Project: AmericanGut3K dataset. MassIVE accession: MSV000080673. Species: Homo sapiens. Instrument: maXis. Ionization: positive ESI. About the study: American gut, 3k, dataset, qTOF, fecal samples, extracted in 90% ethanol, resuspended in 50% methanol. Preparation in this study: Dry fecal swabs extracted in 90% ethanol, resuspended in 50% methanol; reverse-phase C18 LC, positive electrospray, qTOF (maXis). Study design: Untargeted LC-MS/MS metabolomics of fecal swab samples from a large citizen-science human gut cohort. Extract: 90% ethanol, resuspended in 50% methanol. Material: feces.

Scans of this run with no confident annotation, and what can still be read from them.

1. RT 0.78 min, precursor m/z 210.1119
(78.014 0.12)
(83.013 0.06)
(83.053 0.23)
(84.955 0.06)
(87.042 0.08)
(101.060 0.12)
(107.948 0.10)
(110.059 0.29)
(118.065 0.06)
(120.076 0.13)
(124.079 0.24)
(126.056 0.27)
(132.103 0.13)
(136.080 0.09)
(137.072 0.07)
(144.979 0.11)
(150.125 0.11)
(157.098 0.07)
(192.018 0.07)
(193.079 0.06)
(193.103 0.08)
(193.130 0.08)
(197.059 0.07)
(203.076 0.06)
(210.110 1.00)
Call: By mass alone: 118.065 C8H8N+, 101.060 C5H9O2+, 83.013 C4H3O2+.

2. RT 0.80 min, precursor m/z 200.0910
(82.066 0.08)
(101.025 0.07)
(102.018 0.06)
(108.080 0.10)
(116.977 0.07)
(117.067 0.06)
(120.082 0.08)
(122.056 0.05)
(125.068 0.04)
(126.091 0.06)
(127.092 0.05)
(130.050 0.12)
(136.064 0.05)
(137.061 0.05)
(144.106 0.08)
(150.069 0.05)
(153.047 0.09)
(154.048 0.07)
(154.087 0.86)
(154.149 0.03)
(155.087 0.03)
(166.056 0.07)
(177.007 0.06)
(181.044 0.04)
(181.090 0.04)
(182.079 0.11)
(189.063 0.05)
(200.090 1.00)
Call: By mass alone: 130.050 C5H8NO3+, 102.018 C3H4NO3+.

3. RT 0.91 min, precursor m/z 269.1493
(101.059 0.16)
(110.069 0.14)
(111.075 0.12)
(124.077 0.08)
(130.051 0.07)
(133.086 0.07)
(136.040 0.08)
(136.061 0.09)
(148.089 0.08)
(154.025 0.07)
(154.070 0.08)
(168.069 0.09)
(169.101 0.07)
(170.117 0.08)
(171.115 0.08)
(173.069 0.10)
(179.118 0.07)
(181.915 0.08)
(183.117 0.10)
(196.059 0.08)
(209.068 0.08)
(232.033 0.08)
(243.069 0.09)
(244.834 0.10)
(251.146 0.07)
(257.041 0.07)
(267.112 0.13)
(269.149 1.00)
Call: Tentative composition C13H21N2O4+. Another ion of the same compound would help confirm this.

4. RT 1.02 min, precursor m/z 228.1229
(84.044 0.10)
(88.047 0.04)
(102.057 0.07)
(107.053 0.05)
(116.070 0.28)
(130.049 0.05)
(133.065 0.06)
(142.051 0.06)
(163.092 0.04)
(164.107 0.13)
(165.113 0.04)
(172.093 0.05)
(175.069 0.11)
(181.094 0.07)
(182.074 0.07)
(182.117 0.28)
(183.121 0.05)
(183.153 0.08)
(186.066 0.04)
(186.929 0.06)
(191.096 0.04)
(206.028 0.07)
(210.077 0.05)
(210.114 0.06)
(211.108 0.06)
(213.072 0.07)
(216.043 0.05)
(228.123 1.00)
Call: Ion formula C11H18NO4+; adduct and structure open.

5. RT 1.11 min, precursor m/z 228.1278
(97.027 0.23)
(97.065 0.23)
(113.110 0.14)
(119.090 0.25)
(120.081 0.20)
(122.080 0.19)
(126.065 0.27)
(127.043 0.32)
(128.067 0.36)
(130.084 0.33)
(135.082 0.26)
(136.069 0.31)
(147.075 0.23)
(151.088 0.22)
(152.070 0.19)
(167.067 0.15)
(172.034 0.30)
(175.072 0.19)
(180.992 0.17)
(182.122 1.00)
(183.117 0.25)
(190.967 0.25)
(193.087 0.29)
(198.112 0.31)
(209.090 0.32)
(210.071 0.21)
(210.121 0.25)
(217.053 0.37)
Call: Mass differences fit CH2O2 to 182.122.

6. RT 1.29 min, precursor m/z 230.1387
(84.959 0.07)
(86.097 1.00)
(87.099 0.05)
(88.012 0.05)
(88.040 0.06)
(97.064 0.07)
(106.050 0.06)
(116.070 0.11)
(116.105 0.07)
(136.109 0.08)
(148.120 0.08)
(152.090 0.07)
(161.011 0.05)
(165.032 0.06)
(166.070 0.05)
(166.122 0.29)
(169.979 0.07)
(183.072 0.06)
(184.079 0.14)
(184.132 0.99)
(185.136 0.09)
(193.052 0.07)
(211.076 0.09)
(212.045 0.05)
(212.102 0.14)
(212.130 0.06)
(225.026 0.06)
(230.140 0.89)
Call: Candidate ion formulas, none certain: C11H20NO4+, score 0.94. Top candidate: [M+H]+ of C11H19NO4. Assuming C11H20NO4+: peaks explained: 184.132 C10H18NO2+, 166.122 C10H16NO+, 116.070 C5H10NO2+, 106.050 C3H8NO3+, 97.064 C6H9O+, 88.040 C3H6NO2+, 86.097 C5H12N+. Mass differences fit CH2O2 to 184.132, CH2O2 + H2O to 166.122.

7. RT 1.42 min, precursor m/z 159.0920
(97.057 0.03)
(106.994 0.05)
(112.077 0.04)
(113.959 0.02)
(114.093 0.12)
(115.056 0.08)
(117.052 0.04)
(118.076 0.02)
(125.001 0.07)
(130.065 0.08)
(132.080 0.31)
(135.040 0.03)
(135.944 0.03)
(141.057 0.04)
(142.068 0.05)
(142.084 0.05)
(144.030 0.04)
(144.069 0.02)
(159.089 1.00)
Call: Mass differences fit HCN to 132.080. By mass alone: 130.065 C9H8N+. Often a marker: 130.065 (indole methylene); isomers are possible.

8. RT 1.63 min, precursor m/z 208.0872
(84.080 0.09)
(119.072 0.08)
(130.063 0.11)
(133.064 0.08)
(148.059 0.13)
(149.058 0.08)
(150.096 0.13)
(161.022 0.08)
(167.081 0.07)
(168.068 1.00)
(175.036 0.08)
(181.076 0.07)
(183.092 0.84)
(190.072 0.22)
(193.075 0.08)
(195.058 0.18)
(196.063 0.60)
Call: Not annotated.

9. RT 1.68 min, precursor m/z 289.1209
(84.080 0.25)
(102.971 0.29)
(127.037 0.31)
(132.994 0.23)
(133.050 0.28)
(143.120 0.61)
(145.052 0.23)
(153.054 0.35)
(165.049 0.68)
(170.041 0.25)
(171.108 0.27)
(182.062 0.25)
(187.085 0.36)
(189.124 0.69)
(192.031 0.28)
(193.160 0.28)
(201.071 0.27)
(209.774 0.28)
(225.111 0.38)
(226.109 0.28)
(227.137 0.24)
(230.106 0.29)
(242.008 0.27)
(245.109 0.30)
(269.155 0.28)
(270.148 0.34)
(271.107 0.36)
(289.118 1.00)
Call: By mass alone: 153.054 C8H9O3+, 84.080 C5H10N+. Often a marker: 84.080 (lysine or pipecolate immonium); isomers are possible.

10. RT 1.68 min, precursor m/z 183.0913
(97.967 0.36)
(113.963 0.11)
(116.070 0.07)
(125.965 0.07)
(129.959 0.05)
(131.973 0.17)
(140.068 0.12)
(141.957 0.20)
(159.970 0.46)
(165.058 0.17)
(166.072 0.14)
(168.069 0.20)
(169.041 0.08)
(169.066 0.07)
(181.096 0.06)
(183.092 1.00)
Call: Tentative composition C12H11N2+. May be an in-source fragment.

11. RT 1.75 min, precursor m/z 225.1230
(101.058 0.05)
(116.080 0.05)
(123.122 0.07)
(126.056 0.04)
(132.070 0.07)
(136.021 0.05)
(136.078 0.12)
(137.966 0.10)
(144.084 0.05)
(146.064 0.06)
(147.095 0.06)
(154.124 0.06)
(161.107 0.82) "C10H13N2+ (loss of CH2O2 + H2O)"
(162.109 0.09)
(178.086 0.06) "C10H12NO2+ (loss of CH5NO)"
(179.073 0.04)
(191.079 0.08)
(197.068 0.07)
(198.073 0.04)
(205.807 0.09)
(206.039 0.04)
(207.112 1.00) "C11H15N2O2+ (loss of H2O)"
(208.123 0.07)
(221.089 0.05)
(225.123 0.57) "C11H17N2O3+ (precursor)"
Call: C11H17N2O3+; most likely C11H16N2O3 as [M+H]+. No structure assigned. Likely class: Carboxylic acids and derivatives. A better scan would help confirm this. Confidence 0.83.
Structure candidates for C11H16N2O3 [M+H]+, most likely first: 42% 2-amino-6-(2-formylpyrrol-1-yl)hexanoic acid, NC(CCCCn1cccc1C=O)C(=O)O; 58% not listed

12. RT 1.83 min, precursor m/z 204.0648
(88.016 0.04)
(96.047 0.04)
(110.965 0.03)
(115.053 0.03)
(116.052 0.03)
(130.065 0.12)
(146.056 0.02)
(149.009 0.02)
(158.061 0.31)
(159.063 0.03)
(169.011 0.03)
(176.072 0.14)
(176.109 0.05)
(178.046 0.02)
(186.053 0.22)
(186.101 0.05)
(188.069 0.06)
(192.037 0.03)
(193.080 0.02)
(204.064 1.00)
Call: Ion formula C11H10NO3+; adduct and structure open. A better scan would help confirm this.

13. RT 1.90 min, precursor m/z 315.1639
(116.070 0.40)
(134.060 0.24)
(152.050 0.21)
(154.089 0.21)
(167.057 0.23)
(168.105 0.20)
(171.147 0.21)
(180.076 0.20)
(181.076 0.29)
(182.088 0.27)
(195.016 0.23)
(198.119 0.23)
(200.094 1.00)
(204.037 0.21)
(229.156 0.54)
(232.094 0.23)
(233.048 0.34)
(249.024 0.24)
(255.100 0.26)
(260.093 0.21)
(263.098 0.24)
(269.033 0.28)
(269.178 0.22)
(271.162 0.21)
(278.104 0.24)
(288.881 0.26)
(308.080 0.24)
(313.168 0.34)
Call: By mass alone: 152.050 C11H6N+, 116.070 C5H10NO2+.

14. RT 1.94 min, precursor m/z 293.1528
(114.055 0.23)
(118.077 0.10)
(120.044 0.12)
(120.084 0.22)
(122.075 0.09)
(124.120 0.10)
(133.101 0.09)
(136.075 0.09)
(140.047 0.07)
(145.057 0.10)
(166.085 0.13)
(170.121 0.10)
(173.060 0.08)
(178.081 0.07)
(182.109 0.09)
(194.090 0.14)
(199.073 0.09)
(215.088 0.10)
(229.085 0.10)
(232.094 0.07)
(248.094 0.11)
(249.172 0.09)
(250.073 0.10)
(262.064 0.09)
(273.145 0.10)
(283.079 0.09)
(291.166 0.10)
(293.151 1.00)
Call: Mass differences fit HF to 273.145, C2H7N to 248.094. By mass alone: 133.101 C10H13+, 114.055 C5H8NO2+.

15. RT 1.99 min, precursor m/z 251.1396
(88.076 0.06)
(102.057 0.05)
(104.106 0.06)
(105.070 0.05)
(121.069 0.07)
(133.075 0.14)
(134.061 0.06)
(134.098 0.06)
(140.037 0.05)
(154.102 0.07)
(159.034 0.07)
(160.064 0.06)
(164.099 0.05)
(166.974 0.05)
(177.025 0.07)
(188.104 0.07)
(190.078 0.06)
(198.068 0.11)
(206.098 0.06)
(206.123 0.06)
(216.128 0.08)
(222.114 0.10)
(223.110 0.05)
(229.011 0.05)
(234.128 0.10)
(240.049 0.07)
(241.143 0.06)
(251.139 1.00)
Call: Tentative composition C13H19N2O3+. A better scan would help confirm this.

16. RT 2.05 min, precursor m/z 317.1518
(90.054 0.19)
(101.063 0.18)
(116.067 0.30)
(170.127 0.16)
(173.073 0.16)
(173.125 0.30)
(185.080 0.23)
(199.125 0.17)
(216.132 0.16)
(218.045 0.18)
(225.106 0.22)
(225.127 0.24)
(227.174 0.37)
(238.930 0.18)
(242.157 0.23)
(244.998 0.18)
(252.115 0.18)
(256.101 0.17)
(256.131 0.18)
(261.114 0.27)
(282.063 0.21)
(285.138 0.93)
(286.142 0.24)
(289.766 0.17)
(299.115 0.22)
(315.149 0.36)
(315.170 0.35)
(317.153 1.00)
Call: Unassigned.

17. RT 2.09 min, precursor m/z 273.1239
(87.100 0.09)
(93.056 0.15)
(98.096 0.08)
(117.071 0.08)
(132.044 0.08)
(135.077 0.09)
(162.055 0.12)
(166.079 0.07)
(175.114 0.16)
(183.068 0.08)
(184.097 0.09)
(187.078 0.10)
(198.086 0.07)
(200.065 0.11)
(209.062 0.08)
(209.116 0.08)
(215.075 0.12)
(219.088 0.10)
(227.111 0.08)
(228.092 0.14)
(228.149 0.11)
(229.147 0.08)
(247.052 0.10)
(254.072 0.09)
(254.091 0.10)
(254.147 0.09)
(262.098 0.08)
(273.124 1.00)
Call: Tentative composition C15H17N2O3+. A better scan would help confirm this.

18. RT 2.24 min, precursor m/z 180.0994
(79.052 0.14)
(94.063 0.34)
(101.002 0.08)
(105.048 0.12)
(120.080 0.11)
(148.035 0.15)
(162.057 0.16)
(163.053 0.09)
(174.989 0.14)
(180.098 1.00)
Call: Tentative composition C8H15NNaO2+.

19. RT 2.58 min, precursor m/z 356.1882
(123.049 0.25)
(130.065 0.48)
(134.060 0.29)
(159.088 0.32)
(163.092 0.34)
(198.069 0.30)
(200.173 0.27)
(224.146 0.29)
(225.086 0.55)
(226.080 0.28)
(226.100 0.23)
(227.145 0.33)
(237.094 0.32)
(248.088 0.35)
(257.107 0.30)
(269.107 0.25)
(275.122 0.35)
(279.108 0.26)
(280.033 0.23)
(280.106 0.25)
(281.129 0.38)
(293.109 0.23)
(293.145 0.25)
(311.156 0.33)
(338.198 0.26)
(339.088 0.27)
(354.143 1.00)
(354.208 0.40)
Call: Mass differences fit C5H7NO3 to 227.145, C5H8O4 to 224.146. By mass alone: 130.065 C9H8N+. Often a marker: 130.065 (indole methylene); isomers are possible.
